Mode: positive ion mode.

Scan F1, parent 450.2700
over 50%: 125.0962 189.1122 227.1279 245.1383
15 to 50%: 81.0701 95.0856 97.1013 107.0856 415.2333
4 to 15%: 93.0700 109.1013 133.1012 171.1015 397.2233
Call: Tentative composition C21H40NO9+. RT 4.0 min.
Peak formulas, by exact mass: 81.0701: C6H9+; 93.0700: C7H9+; 95.0856: C7H11+; 97.1013: C7H13+; 107.0856: C8H11+; 109.1013: C8H13+; 125.0962: C8H13O+; 171.1015: C9H15O3+; 189.1122: C9H17O4+; 227.1279: C12H19O4+; 245.1383: C12H21O5+; 397.2233: C21H33O7+ (loss of 2 H2O + NH3); 415.2333: C21H35O8+ (loss of H2O + NH3)

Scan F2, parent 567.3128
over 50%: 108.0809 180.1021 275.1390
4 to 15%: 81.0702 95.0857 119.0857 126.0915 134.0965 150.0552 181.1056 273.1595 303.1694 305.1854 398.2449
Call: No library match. Candidate ion formulas, none certain: C25H47N2O12+ (91% of fragment height). Fragments with one fitting formula: 134.0965 C9H12N+, 108.0809 C7H10N+, 95.0857 C7H11+, 81.0702 C6H9+. RT 4.0 min.

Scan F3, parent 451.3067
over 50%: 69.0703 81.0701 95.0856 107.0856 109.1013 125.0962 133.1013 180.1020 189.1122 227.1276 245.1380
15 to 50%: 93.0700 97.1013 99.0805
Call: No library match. Candidate ion formulas, none certain: C26H43O6+ (95% of fragment height). Fragments with one fitting formula: 109.1013 C8H13+, 107.0856 C8H11+, 97.1013 C7H13+, 95.0856 C7H11+, 93.0700 C7H9+, 81.0701 C6H9+, 69.0703 C5H9+. RT 4.0 min.

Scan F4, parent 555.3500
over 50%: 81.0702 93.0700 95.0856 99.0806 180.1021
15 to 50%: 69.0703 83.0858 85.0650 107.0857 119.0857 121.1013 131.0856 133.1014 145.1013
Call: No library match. No confident formula. Fragments with one fitting formula: 145.1013 C11H13+, 131.0856 C10H11+, 119.0857 C9H11+, 107.0857 C8H11+, 95.0856 C7H11+, 93.0700 C7H9+, 83.0858 C6H11+, 81.0702 C6H9+, 69.0703 C5H9+. RT 4.0 min.

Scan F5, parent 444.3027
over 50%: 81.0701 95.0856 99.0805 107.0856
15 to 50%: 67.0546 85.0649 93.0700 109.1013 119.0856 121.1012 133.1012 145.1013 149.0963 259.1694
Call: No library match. No confident formula. Fragments with one fitting formula: 145.1013 C11H13+, 119.0856 C9H11+, 109.1013 C8H13+, 107.0856 C8H11+, 95.0856 C7H11+, 93.0700 C7H9+, 81.0701 C6H9+, 67.0546 C5H7+. RT 4.0 min.

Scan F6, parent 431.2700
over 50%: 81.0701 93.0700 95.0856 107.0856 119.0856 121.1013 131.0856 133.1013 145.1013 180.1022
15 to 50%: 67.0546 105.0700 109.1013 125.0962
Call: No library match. Candidate ion formulas, none certain: C28H35N2O2+ (100% of fragment height). Fragments with one fitting formula: 145.1013 C11H13+, 131.0856 C10H11+, 119.0856 C9H11+, 109.1013 C8H13+, 107.0856 C8H11+, 105.0700 C8H9+, 95.0856 C7H11+, 93.0700 C7H9+, 81.0701 C6H9+, 67.0546 C5H7+. RT 4.0 min.

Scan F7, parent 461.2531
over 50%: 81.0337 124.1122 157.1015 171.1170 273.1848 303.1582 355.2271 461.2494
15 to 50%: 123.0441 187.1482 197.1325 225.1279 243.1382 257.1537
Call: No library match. No confident formula. Fragments with one fitting formula: 171.1170 C13H15+, 157.1015 C12H13+, 124.1122 C8H14N+. RT 4.0 min.

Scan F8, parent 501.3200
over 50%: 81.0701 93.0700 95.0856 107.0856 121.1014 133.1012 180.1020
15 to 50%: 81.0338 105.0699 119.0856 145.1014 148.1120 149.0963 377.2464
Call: The ion is C30H45O6+. Estimated probability 0.99. RT 4.0 min.
Peak formulas, by exact mass: 81.0338: C5H5O+; 81.0701: C6H9+; 93.0700: C7H9+; 95.0856: C7H11+; 105.0699: C8H9+; 107.0856: C8H11+; 119.0856: C9H11+; 145.1014: C11H13+; 149.0963: C10H13O+

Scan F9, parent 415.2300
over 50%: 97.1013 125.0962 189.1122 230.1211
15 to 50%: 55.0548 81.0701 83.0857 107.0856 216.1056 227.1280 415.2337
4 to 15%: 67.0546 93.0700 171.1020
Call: Tentative composition C21H35O8+. This scan alone may not settle the call. Estimated probability 0.76. RT 4.0 min.
Peak formulas, by exact mass: 55.0548: C4H7+; 67.0546: C5H7+; 81.0701: C6H9+; 83.0857: C6H11+; 93.0700: C7H9+; 97.1013: C7H13+; 107.0856: C8H11+; 125.0962: C8H13O+; 171.1020: C9H15O3+; 189.1122: C9H17O4+; 227.1280: C12H19O4+ (loss of C9H16O4); 415.2337: precursor

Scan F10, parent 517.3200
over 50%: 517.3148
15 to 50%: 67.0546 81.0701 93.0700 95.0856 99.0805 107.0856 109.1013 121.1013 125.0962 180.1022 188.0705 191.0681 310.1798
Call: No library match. No confident formula. Fragments with one fitting formula: 109.1013 C8H13+, 107.0856 C8H11+, 95.0856 C7H11+, 93.0700 C7H9+, 81.0701 C6H9+, 67.0546 C5H7+. RT 4.0 min.

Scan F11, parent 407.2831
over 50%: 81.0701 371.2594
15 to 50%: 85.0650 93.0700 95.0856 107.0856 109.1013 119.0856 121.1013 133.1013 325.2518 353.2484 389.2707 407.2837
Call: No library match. Candidate ion formulas, none certain: C21H43O5S+ (90% of fragment height). Fragments with one fitting formula: 119.0856 C9H11+, 109.1013 C8H13+, 107.0856 C8H11+, 95.0856 C7H11+, 93.0700 C7H9+, 81.0701 C6H9+. RT 4.0 min.

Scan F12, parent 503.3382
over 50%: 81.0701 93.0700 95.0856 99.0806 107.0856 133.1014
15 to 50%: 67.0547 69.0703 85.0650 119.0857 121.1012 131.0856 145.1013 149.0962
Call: The ion is C30H47O6+. This scan alone may not settle the call. Estimated probability 0.95. RT 4.0 min.
Peak formulas, by exact mass: 67.0547: C5H7+; 69.0703: C5H9+; 81.0701: C6H9+; 85.0650: C5H9O+; 93.0700: C7H9+; 95.0856: C7H11+; 99.0806: C6H11O+; 107.0856: C8H11+; 119.0857: C9H11+; 131.0856: C10H11+; 145.1013: C11H13+; 149.0962: C10H13O+

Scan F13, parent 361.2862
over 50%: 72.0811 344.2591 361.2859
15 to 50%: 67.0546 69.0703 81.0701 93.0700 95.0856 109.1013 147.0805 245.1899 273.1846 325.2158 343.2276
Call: Tentative composition C22H37N2O2+. Estimated probability 0.52. RT 4.0 min.
Peak formulas, by exact mass: 67.0546: C5H7+; 69.0703: C5H9+; 72.0811: C4H10N+; 81.0701: C6H9+; 93.0700: C7H9+; 95.0856: C7H11+; 109.1013: C8H13+; 147.0805: C10H11O+; 245.1899: C17H25O+ (loss of C5H12N2O); 273.1846: C18H25O2+ (loss of C4H12N2); 344.2591: C22H34NO2+ (loss of NH3); 361.2859: precursor

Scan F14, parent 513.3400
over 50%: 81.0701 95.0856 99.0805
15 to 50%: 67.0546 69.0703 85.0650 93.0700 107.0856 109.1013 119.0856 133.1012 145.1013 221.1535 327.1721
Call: Tentative composition C28H49O8+. This scan alone may not settle the call. Estimated probability 0.83. RT 4.1 min.
Peak formulas, by exact mass: 67.0546: C5H7+; 69.0703: C5H9+; 81.0701: C6H9+; 85.0650: C5H9O+; 93.0700: C7H9+; 95.0856: C7H11+; 99.0805: C6H11O+; 107.0856: C8H11+; 109.1013: C8H13+; 119.0856: C9H11+; 145.1013: C11H13+; 221.1535: C14H21O2+

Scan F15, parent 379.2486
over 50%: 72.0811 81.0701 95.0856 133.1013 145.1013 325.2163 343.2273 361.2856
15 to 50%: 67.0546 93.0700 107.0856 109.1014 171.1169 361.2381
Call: C22H35O5+; most likely C22H34O5 as [M+H]+. No structure assigned. Estimated probability 0.78. RT 4.1 min.
Peak formulas, by exact mass: 67.0546: C5H7+; 81.0701: C6H9+; 93.0700: C7H9+; 95.0856: C7H11+; 107.0856: C8H11+; 109.1014: C8H13+; 145.1013: C11H13+; 171.1169: C13H15+; 325.2163: C22H29O2+ (loss of 3 H2O); 343.2273: C22H31O3+ (loss of 2 H2O); 361.2381: C22H33O4+ (loss of H2O)

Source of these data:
Instrument: Q Exactive
Study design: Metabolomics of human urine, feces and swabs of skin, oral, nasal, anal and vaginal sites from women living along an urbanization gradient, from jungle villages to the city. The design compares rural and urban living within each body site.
Run type: blank
Method: C18 positive ESI, Q Exactive
Data set: Amerindians UrbanizationGradient
Tags: feces, urine, skin, urban
